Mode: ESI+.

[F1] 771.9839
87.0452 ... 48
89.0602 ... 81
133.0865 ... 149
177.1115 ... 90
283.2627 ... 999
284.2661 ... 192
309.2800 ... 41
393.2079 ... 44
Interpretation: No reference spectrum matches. No confident formula. Low-mass fragments fit 133.0865 C6H13O3+, 89.0602 C4H9O2+. Eluted at 7.5 min.

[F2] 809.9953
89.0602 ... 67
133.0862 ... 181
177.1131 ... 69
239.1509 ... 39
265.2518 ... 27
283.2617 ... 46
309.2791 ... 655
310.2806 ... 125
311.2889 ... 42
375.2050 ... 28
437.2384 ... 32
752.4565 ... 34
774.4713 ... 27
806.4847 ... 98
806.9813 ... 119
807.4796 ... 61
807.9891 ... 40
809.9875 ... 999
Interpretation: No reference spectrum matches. No confident formula. Low-mass fragments fit 133.0862 C6H13O3+, 89.0602 C4H9O2+. Eluted at 7.7 min.

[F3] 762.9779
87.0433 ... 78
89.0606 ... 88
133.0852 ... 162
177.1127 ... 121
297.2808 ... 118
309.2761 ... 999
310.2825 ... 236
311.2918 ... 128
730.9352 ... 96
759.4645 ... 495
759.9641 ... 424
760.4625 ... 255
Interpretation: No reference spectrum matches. No confident formula. Low-mass fragments fit 89.0606 C4H9O2+, 87.0433 C4H7O2+. Eluted at 7.8 min.

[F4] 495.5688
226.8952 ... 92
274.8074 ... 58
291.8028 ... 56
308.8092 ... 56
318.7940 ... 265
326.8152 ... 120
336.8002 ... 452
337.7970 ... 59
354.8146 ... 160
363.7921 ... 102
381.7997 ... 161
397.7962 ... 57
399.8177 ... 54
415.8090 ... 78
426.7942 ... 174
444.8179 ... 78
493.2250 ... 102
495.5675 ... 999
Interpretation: Likely inorganic or metal-containing ion. Eluted at 11.5 min.

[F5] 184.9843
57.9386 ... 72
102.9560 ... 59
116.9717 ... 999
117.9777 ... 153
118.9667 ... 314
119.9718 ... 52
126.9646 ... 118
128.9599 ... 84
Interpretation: Likely inorganic or metal-containing ion. Eluted at 11.7 min.

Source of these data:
Sample origin: Leptospira
MS platform: maXis
Study design: Three Leptospira strains were grown in two media, a minimal medium and a medium with vitamin B12, to compare their metabolite profiles. Blanks and standard mixes were run alongside the cultures.
Strain: Manilae
Method: C18 LC-MS/MS positive mode, maXis
Medium: minimal medium
Data set: Leptospira-media-test
Keywords: Leptospira media
